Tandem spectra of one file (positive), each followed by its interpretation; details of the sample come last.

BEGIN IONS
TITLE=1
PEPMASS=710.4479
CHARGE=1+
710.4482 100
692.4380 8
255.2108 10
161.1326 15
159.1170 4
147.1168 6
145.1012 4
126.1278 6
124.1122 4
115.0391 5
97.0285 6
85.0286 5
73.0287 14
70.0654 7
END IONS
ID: [M+H]+ of C38H63NO11; a weak lead is CC1CCC2(NC1)OC1CC3C4CCC5CC(OC6OC(CO)C(OC7OCC(O)C(O)C7O)C(O)C6O)CCC5(C)C4CCC3(C)C1C2C or something close to it. Likely class: Steroids and steroid derivatives. RT 8.6 min.
Possible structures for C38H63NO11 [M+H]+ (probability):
- CC1CCC2(NC1)OC1CC3C4CCC5CC(OC6OC(CO)C(OC7OCC(O)C(O)C7O)C(O)C6O)CCC5(C)C4CCC3(C)C1C2C, p=33%
- CC1CCC2(NC1)OC1CC3C4CCC5CC(OC6OC(CO)C(O)C(OC7OCC(O)C(O)C7O)C6O)CCC5(C)C4CCC3(C)C1C2C, p=4%
- CC1CCC2(NC1)OC1CC3C4CCC5CC(OC6OC(COC7OCC(O)C(O)C7O)C(O)C(O)C6O)CCC5(C)C4CCC3(C)C1C2C, p=3%
- not listed, p=60%
Assigned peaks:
- m/z 70.0654 C4H8N+
- m/z 73.0287 C3H5O2+
- m/z 85.0286 C4H5O2+
- m/z 97.0285 C5H5O2+
- m/z 115.0391 C5H7O3+
- m/z 124.1122 C8H14N+
- m/z 126.1278 C8H16N+
- m/z 145.1012 C11H13+
- m/z 147.1168 C11H15+
- m/z 159.1170 C12H15+
- m/z 161.1326 C12H17+
- m/z 255.2108 C19H27+
- m/z 692.4380 C38H62NO10+ loss of H2O
- m/z 710.4482 C38H64NO11+ (precursor)

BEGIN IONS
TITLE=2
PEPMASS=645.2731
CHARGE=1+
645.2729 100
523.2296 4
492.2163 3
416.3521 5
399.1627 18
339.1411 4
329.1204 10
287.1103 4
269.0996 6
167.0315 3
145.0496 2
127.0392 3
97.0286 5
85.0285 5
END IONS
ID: Small ions: 145.0496 C6H9O4+, 127.0392 C6H7O3+, 97.0286 C5H5O2+, 85.0285 C4H5O2+. RT 10.4 min.

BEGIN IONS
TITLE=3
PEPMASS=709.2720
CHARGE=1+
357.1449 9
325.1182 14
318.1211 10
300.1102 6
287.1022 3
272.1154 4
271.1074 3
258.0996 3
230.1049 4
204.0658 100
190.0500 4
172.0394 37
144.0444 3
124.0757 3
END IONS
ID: Ion formula probably C35H41N4O12+. RT 9.0 min.
Possible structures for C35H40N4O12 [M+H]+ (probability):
- COC(=O)C1C(=O)c2c([nH]c(Cc3[nH]c(C=O)c(C)c3CCO)c2C)C1c1[nH]c(CC2NC(=O)C(C(O)CO)=C2C(=O)O)c(C)c1CCC(=O)O (in silico), p=12%
- not listed, p=88%
Assigned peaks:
- m/z 172.0394 C10H6NO2+
- m/z 190.0500 C10H8NO3+
- m/z 204.0658 C11H10NO3+
- m/z 318.1211 C16H18N2O5+•
- m/z 325.1182 C18H17N2O4+
- m/z 357.1449 C19H21N2O5+

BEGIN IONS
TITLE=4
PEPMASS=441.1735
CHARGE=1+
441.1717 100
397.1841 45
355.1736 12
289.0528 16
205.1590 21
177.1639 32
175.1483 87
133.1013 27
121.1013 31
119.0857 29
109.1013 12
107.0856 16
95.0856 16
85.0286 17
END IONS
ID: C19H30NaO10+; most likely C19H30O10 as [M+Na]+. No structure assigned. A better scan would help confirm this. RT 9.6 min.
Possible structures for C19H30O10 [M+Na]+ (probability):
- CC(C)C1=CC(OC2OC(COC(=O)CC(=O)O)C(O)C(O)C2O)C(C)(O)CC1, p=14%
- C=CC(C)(O)CCC=C(C)COC1OC(COC(=O)CC(=O)O)C(O)C(O)C1O (in silico), p=4%
- not listed, p=82%
Assigned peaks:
- m/z 85.0286 C4H5O2+
- m/z 95.0856 C7H11+
- m/z 107.0856 C8H11+
- m/z 109.1013 C8H13+
- m/z 119.0857 C9H11+
- m/z 121.1013 C9H13+
- m/z 133.1013 C10H13+
- m/z 175.1483 C13H19+
- m/z 177.1639 C13H21+
- m/z 205.1590 C14H21O+
- m/z 289.0528 C9H14NaO9+ loss of C10H16O
- m/z 355.1736 C16H28NaO7+ loss of C3H2O3
- m/z 397.1841 C18H30NaO8+ loss of CO2
- m/z 441.1717 C19H30NaO10+ (precursor)

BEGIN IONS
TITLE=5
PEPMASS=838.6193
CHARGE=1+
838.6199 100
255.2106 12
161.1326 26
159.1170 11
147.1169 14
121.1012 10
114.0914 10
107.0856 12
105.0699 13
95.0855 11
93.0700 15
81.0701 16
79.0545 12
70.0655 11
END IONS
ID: Small ions: 161.1326 C12H17+, 159.1170 C12H15+, 147.1169 C11H15+, 121.1012 C9H13+, 114.0914 C6H12NO+, 107.0856 C8H11+, 105.0699 C8H9+, 95.0855 C7H11+, 93.0700 C7H9+, 81.0701 C6H9+, 79.0545 C6H7+, 70.0655 C4H8N+. Possible markers: 70.0655 (proline immonium). RT 10.2 min.

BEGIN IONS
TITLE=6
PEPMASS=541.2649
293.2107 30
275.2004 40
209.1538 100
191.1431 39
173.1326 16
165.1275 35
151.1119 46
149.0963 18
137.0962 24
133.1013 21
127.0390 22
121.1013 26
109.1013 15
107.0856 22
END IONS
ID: Ion formula probably C27H41O11+. RT 10.2 min.
Assigned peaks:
- m/z 107.0856 C8H11+
- m/z 109.1013 C8H13+
- m/z 121.1013 C9H13+
- m/z 127.0390 C6H7O3+
- m/z 133.1013 C10H13+
- m/z 137.0962 C9H13O+
- m/z 149.0963 C10H13O+
- m/z 151.1119 C10H15O+
- m/z 165.1275 C11H17O+
- m/z 173.1326 C13H17+
- m/z 191.1431 C13H19O+
- m/z 209.1538 C13H21O2+
- m/z 275.2004 C18H27O2+
- m/z 293.2107 C18H29O3+

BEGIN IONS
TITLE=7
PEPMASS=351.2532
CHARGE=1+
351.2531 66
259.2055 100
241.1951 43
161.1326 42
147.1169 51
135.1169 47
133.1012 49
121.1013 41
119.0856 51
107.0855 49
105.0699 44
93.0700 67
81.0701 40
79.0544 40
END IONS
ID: C21H35O4+; most likely C21H34O4 as [M+H]+. No structure assigned. RT 10.9 min.
Assigned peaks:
- m/z 79.0544 C6H7+
- m/z 81.0701 C6H9+
- m/z 93.0700 C7H9+
- m/z 105.0699 C8H9+
- m/z 107.0855 C8H11+
- m/z 119.0856 C9H11+
- m/z 121.1013 C9H13+
- m/z 133.1012 C10H13+
- m/z 135.1169 C10H15+
- m/z 147.1169 C11H15+
- m/z 161.1326 C12H17+ loss of C9H18O4
- m/z 241.1951 C18H25+ loss of C3H10O4
- m/z 259.2055 C18H27O+ loss of C3H8O3
- m/z 351.2531 C21H35O4+ (precursor)

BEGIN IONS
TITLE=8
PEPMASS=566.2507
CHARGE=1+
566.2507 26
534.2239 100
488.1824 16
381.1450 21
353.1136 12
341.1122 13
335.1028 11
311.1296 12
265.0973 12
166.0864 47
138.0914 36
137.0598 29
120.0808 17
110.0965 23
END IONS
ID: Neutral losses: CH4O to 534.2239. Small ions: 138.0914 C8H12NO+, 120.0808 C8H10N+, 110.0965 C7H12N+. Possible markers: 120.0808 (phenylalanine immonium). RT 9.4 min.

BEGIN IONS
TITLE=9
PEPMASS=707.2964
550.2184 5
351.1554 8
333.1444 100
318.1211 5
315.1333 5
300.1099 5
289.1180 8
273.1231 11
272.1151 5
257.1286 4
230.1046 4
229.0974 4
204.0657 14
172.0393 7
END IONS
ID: Candidate ion formulas, none certain: C41H43N2O9+ (100% of fragment height). RT 9.1 min.

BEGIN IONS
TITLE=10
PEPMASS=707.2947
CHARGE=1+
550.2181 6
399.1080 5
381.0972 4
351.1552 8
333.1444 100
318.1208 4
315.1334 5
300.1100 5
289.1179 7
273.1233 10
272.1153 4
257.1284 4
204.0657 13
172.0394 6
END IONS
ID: C36H43N4O11+; most likely C36H42N4O11 as [M+H]+. No structure assigned. A better scan would help confirm this. RT 9.1 min.
Assigned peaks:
- m/z 172.0394 C10H6NO2+
- m/z 204.0657 C11H10NO3+
- m/z 273.1233 C15H17N2O3+
- m/z 289.1179 C15H17N2O4+
- m/z 315.1334 C17H19N2O4+
- m/z 333.1444 C17H21N2O5+
- m/z 351.1552 C17H23N2O6+
- m/z 550.2181 C29H32N3O8+ loss of C7H11NO3

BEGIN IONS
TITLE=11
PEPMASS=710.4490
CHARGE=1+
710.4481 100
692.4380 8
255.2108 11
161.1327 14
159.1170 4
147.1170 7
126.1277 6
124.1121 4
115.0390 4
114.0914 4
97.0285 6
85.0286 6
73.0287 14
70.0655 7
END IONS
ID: [M+H]+ of C38H63NO11; a weak lead is CC1CCC2(NC1)OC1CC3C4CCC5CC(OC6OC(CO)C(OC7OCC(O)C(O)C7O)C(O)C6O)CCC5(C)C4CCC3(C)C1C2C or something close to it. RT 8.6 min.
Possible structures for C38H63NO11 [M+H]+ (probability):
- CC1CCC2(NC1)OC1CC3C4CCC5CC(OC6OC(CO)C(OC7OCC(O)C(O)C7O)C(O)C6O)CCC5(C)C4CCC3(C)C1C2C, p=33%
- CC1CCC2(NC1)OC1CC3C4CCC5CC(OC6OC(CO)C(O)C(OC7OCC(O)C(O)C7O)C6O)CCC5(C)C4CCC3(C)C1C2C, p=4%
- CC1CCC2(NC1)OC1CC3C4CCC5CC(OC6OC(COC7OCC(O)C(O)C7O)C(O)C(O)C6O)CCC5(C)C4CCC3(C)C1C2C, p=3%
- not listed, p=60%
Assigned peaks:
- m/z 70.0655 C4H8N+
- m/z 73.0287 C3H5O2+
- m/z 85.0286 C4H5O2+
- m/z 97.0285 C5H5O2+
- m/z 114.0914 C6H12NO+
- m/z 115.0390 C5H7O3+
- m/z 124.1121 C8H14N+
- m/z 126.1277 C8H16N+
- m/z 147.1170 C11H15+
- m/z 159.1170 C12H15+
- m/z 161.1327 C12H17+
- m/z 255.2108 C19H27+
- m/z 692.4380 C38H62NO10+ loss of H2O
- m/z 710.4481 C38H64NO11+ (precursor)

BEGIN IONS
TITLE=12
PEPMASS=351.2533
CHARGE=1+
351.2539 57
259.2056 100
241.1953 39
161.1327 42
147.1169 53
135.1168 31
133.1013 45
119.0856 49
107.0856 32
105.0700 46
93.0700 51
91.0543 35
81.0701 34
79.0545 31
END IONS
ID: C21H35O4+; most likely C21H34O4 as [M+H]+. No structure assigned. RT 10.0 min.
Assigned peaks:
- m/z 79.0545 C6H7+
- m/z 81.0701 C6H9+
- m/z 91.0543 C7H7+
- m/z 93.0700 C7H9+
- m/z 105.0700 C8H9+
- m/z 107.0856 C8H11+
- m/z 119.0856 C9H11+
- m/z 133.1013 C10H13+
- m/z 135.1168 C10H15+
- m/z 147.1169 C11H15+
- m/z 161.1327 C12H17+ loss of C9H18O4
- m/z 241.1953 C18H25+ loss of C3H10O4
- m/z 259.2056 C18H27O+ loss of C3H8O3
- m/z 351.2539 C21H35O4+ (precursor)

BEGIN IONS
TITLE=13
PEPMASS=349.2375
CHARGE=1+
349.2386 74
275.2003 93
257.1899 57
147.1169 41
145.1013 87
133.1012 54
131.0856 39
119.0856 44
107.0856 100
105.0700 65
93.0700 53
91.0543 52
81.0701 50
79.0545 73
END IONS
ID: A weak lead: MG 18:4;O, C21H34O5, [M+H-H2O]+. RT 10.2 min.
Assigned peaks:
- m/z 79.0545 C6H7+
- m/z 81.0701 C6H9+
- m/z 91.0543 C7H7+
- m/z 93.0700 C7H9+
- m/z 105.0700 C8H9+
- m/z 107.0856 C8H11+
- m/z 119.0856 C9H11+
- m/z 131.0856 C10H11+
- m/z 133.1012 C10H13+
- m/z 145.1013 C11H13+
- m/z 147.1169 C11H15+
- m/z 257.1899 C18H25O+ loss of C3H8O3
- m/z 275.2003 C18H27O2+ loss of C3H6O2
- m/z 349.2386 C21H33O4+ (precursor)

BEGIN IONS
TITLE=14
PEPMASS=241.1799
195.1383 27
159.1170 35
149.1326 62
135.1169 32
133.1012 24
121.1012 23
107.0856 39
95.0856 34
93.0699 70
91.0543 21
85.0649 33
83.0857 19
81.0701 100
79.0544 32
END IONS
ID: A weak lead: FA 12:2;O ethyl ester, C14H24O3, [M+H]+. RT 10.9 min.
Assigned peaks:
- m/z 79.0544 C6H7+ loss of C8H18O3
- m/z 81.0701 C6H9+ loss of C8H16O3
- m/z 83.0857 C6H11+ loss of C8H14O3
- m/z 85.0649 C5H9O+ loss of C9H16O2
- m/z 91.0543 C7H7+ loss of C7H18O3
- m/z 93.0699 C7H9+ loss of C7H16O3
- m/z 95.0856 C7H11+ loss of C7H14O3
- m/z 107.0856 C8H11+ loss of C6H14O3
- m/z 121.1012 C9H13+ loss of C5H12O3
- m/z 135.1169 C10H15+ loss of C4H10O3
- m/z 149.1326 C11H17+ loss of C3H8O3
- m/z 159.1170 C12H15+ loss of C2H10O3
- m/z 195.1383 C12H19O2+ loss of C2H6O

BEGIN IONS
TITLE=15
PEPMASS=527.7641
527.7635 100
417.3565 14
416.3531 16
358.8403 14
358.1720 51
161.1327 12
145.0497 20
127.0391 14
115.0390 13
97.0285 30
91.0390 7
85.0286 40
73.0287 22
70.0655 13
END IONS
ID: Small ions: 161.1327 C12H17+, 145.0497 C6H9O4+, 127.0391 C6H7O3+, 115.0390 C5H7O3+, 97.0285 C5H5O2+, 91.0390 C3H7O3+, 85.0286 C4H5O2+, 73.0287 C3H5O2+, 70.0655 C4H8N+. Possible markers: 70.0655 (proline immonium). RT 8.6 min.

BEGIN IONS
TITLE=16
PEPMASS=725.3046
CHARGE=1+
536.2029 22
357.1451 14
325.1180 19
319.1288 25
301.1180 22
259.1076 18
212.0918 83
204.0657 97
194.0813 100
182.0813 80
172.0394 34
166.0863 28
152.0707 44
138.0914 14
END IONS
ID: Small ions: 152.0707 C8H10NO2+, 138.0914 C8H12NO+. RT 8.9 min.

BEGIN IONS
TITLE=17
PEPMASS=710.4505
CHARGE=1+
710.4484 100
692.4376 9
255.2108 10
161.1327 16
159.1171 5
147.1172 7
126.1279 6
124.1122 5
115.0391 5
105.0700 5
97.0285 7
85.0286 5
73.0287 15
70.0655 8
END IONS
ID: [M+H]+ of C38H63NO11; a weak lead is CC1CCC2(NC1)OC1CC3C4CCC5CC(OC6OC(CO)C(OC7OCC(O)C(O)C7O)C(O)C6O)CCC5(C)C4CCC3(C)C1C2C or something close to it. RT 8.6 min.
Possible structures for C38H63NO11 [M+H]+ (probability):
- CC1CCC2(NC1)OC1CC3C4CCC5CC(OC6OC(CO)C(OC7OCC(O)C(O)C7O)C(O)C6O)CCC5(C)C4CCC3(C)C1C2C, p=33%
- CC1CCC2(NC1)OC1CC3C4CCC5CC(OC6OC(CO)C(O)C(OC7OCC(O)C(O)C7O)C6O)CCC5(C)C4CCC3(C)C1C2C, p=4%
- CC1CCC2(NC1)OC1CC3C4CCC5CC(OC6OC(COC7OCC(O)C(O)C7O)C(O)C(O)C6O)CCC5(C)C4CCC3(C)C1C2C, p=3%
- not listed, p=60%
Assigned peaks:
- m/z 70.0655 C4H8N+
- m/z 73.0287 C3H5O2+
- m/z 85.0286 C4H5O2+
- m/z 97.0285 C5H5O2+
- m/z 105.0700 C8H9+
- m/z 115.0391 C5H7O3+
- m/z 124.1122 C8H14N+
- m/z 126.1279 C8H16N+
- m/z 147.1172 C11H15+
- m/z 159.1171 C12H15+
- m/z 161.1327 C12H17+
- m/z 255.2108 C19H27+
- m/z 692.4376 C38H62NO10+ loss of H2O
- m/z 710.4484 C38H64NO11+ (precursor)

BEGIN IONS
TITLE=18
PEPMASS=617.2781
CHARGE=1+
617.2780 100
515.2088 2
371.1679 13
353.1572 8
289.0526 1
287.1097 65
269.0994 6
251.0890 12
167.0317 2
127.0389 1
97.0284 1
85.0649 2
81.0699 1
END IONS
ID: [M+Na]+ of C27H46O14; a weak lead is CC(C)CC(=O)OC1C(CO)OC(OC2(CO)OC(CO)C(O)C2O)C(OC(=O)CC(C)C)C1OC(=O)CC(C)C or something close to it. Likely class: Saccharolipids. RT 10.5 min.
Assigned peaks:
- m/z 251.0890 C11H16NaO5+
- m/z 269.0994 C11H18NaO6+
- m/z 287.1097 C11H20NaO7+
- m/z 353.1572 C16H26NaO7+
- m/z 371.1679 C16H28NaO8+
- m/z 617.2780 C27H46NaO14+ (precursor)

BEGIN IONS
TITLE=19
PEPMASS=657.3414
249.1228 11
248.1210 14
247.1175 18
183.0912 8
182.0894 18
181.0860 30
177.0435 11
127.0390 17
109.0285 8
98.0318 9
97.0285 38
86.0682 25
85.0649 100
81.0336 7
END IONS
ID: Small ions: 127.0390 C6H7O3+, 109.0285 C6H5O2+, 97.0285 C5H5O2+, 85.0649 C5H9O+, 81.0336 C5H5O+. RT 11.0 min.

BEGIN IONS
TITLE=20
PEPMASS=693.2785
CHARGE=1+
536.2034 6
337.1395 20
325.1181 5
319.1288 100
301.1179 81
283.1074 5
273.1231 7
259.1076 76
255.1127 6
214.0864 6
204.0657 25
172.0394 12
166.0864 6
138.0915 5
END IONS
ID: C35H41N4O11+; most likely C35H40N4O11 as [M+H]+. No structure assigned. RT 9.0 min.
Assigned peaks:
- m/z 138.0915 C8H12NO+
- m/z 166.0864 C9H12NO2+
- m/z 172.0394 C10H6NO2+
- m/z 204.0657 C11H10NO3+
- m/z 214.0864 C13H12NO2+
- m/z 255.1127 C15H15N2O2+
- m/z 259.1076 C14H15N2O3+
- m/z 273.1231 C15H17N2O3+
- m/z 283.1074 C16H15N2O3+
- m/z 301.1179 C16H17N2O4+
- m/z 319.1288 C16H19N2O5+
- m/z 325.1181 C18H17N2O4+
- m/z 337.1395 C16H21N2O6+
- m/z 536.2034 C28H30N3O8+ loss of C7H11NO3

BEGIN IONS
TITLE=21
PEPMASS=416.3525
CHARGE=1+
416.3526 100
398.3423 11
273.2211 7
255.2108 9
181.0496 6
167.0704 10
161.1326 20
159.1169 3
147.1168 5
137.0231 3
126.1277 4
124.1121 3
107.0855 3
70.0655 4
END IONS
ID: [M+H]+ of C27H45NO2, probably Tomatidine, CC1CCC2(NC1)OC1CC3C4CCC5CC(O)CCC5(C)C4CCC3(C)C1C2C. Likely class: Steroids and steroid derivatives. RT 9.0 min.
Possible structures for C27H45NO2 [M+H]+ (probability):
- Tomatidine, CC1CCC2(NC1)OC1CC3C4CCC5CC(O)CCC5(C)C4CCC3(C)C1C2C, p=81%
- not listed, p=19%
Assigned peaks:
- m/z 70.0655 C4H8N+
- m/z 107.0855 C8H11+
- m/z 124.1121 C8H14N+
- m/z 126.1277 C8H16N+
- m/z 147.1168 C11H15+
- m/z 159.1169 C12H15+
- m/z 161.1326 C12H17+
- m/z 255.2108 C19H27+ loss of C8H19NO2
- m/z 273.2211 C19H29O+ loss of C8H17NO
- m/z 398.3423 C27H44NO+ loss of H2O
- m/z 416.3526 C27H46NO2+ (precursor)

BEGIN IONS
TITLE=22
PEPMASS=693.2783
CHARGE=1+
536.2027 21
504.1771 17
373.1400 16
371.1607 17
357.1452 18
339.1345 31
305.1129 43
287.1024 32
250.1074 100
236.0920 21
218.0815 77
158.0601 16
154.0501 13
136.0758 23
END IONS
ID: Small ions: 154.0501 C7H8NO3+, 136.0758 C8H10NO+. Possible markers: 136.0758 (tyrosine immonium). RT 9.4 min.

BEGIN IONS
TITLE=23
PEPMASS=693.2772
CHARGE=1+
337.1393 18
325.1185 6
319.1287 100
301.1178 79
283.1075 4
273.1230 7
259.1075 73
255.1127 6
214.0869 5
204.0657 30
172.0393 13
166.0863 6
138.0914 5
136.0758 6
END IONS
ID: C35H41N4O11+; most likely C35H40N4O11 as [M+H]+. No structure assigned. RT 8.9 min.
Assigned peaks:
- m/z 136.0758 C8H10NO+
- m/z 138.0914 C8H12NO+
- m/z 166.0863 C9H12NO2+
- m/z 172.0393 C10H6NO2+
- m/z 204.0657 C11H10NO3+
- m/z 214.0869 C13H12NO2+
- m/z 255.1127 C15H15N2O2+
- m/z 259.1075 C14H15N2O3+
- m/z 273.1230 C15H17N2O3+
- m/z 283.1075 C16H15N2O3+
- m/z 301.1178 C16H17N2O4+
- m/z 319.1287 C16H19N2O5+
- m/z 325.1185 C18H17N2O4+
- m/z 337.1393 C16H21N2O6+

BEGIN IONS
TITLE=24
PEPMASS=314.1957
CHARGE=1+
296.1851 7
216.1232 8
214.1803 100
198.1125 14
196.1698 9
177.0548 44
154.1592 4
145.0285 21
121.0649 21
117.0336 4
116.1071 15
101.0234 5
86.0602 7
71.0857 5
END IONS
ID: Ion formula C16H28NO5+; adduct and structure open. A better scan would help confirm this. RT 9.1 min.
Assigned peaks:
- m/z 71.0857 C5H11+
- m/z 86.0602 C4H8NO+
- m/z 101.0234 C4H5O3+
- m/z 116.1071 C6H14NO+ loss of C10H14O4
- m/z 117.0336 C8H5O+ loss of C8H23NO4
- m/z 121.0649 C8H9O+ loss of C8H19NO4
- m/z 145.0285 C9H5O2+ loss of C7H23NO3
- m/z 154.1592 C10H20N+ loss of C6H8O5
- m/z 196.1698 C12H22NO+ loss of C4H6O4
- m/z 198.1125 C10H16NO3+ loss of C6H12O2
- m/z 214.1803 C12H24NO2+ loss of C4H4O3
- m/z 216.1232 C10H18NO4+ loss of C6H10O
- m/z 296.1851 C16H26NO4+ loss of H2O

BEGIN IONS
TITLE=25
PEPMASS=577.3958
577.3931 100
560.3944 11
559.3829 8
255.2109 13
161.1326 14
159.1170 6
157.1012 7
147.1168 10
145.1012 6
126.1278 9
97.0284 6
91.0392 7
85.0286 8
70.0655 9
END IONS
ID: Ion formula probably C33H54NO7+. The selected precursor is its M+1 isotope peak. RT 8.6 min.

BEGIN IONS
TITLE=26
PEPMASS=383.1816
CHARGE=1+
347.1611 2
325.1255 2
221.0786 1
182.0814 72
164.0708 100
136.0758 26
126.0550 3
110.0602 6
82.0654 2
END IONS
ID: Candidate ion formulas, none certain: C18H27N2O7+ (93% of fragment height). Under C18H27N2O7+: fragments: 182.0814 C9H12NO3+, 164.0708 C9H10NO2+, 136.0758 C8H10NO+, 110.0602 C6H8NO+. RT 8.2 min.

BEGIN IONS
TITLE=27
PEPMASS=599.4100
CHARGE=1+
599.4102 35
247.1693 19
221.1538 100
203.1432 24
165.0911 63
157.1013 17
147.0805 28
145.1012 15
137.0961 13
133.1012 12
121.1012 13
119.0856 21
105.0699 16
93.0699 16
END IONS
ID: Ion formula probably C40H55O4+. RT 10.8 min.
Assigned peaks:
- m/z 93.0699 C7H9+
- m/z 105.0699 C8H9+
- m/z 119.0856 C9H11+
- m/z 121.1012 C9H13+
- m/z 133.1012 C10H13+
- m/z 137.0961 C9H13O+
- m/z 145.1012 C11H13+
- m/z 147.0805 C10H11O+
- m/z 157.1013 C12H13+
- m/z 165.0911 C10H13O2+
- m/z 203.1432 C14H19O+
- m/z 221.1538 C14H21O2+
- m/z 247.1693 C16H23O2+
- m/z 599.4102 C40H55O4+ (precursor)

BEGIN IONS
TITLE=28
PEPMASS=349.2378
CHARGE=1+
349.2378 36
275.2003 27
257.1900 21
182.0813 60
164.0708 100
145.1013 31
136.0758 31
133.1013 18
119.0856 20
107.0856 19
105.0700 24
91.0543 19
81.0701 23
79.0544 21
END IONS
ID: Ion formula probably C21H33O4+. RT 9.4 min.
Possible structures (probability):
- CC12CCC(O)CC1CCC1C2C(O)CC2(C)C1CCC2(O)C(=O)CO as [M+H-H2O]+, p=10%
- 5beta-dihydrocorticosterone, CC12CC(O)C3C(CCC4CC(=O)CCC43C)C1CCC2C(=O)CO as [M+H]+, p=3%
- not listed, p=87%
Assigned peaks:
- m/z 79.0544 C6H7+
- m/z 81.0701 C6H9+
- m/z 91.0543 C7H7+
- m/z 105.0700 C8H9+
- m/z 107.0856 C8H11+
- m/z 119.0856 C9H11+
- m/z 133.1013 C10H13+
- m/z 145.1013 C11H13+
- m/z 257.1900 C18H25O+ loss of C3H8O3
- m/z 275.2003 C18H27O2+ loss of C3H6O2
- m/z 349.2378 C21H33O4+ (precursor)

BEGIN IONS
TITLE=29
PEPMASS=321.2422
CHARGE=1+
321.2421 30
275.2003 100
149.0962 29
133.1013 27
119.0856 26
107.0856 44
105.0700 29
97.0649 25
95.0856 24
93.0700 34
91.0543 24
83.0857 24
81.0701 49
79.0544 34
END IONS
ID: A weak lead: FA 18:4;O ethyl ester, C20H32O3, [M+H]+. RT 10.9 min.
Assigned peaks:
- m/z 79.0544 C6H7+
- m/z 81.0701 C6H9+
- m/z 83.0857 C6H11+
- m/z 91.0543 C7H7+
- m/z 93.0700 C7H9+
- m/z 95.0856 C7H11+
- m/z 97.0649 C6H9O+
- m/z 105.0700 C8H9+
- m/z 107.0856 C8H11+
- m/z 119.0856 C9H11+
- m/z 133.1013 C10H13+ loss of C10H20O3
- m/z 149.0962 C10H13O+ loss of C10H20O2
- m/z 275.2003 C18H27O2+ loss of C2H6O
- m/z 321.2421 C20H33O3+ (precursor)

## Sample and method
Organism: Solanum lycopersicum
Mass spectrometer: Q Exactive
Study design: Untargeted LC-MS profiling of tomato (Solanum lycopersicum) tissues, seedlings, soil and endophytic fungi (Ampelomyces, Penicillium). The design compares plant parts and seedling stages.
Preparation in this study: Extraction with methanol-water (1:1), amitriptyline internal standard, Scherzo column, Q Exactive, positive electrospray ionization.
This injection: material: Seedling; extract: methanol-water (1:1); time: 2 days post planting; method: Scherzo column, positive ESI, Q Exactive
Dataset: Tomato Endophyte Positive Mode
Tags: Tomato, Endophyte
MassIVE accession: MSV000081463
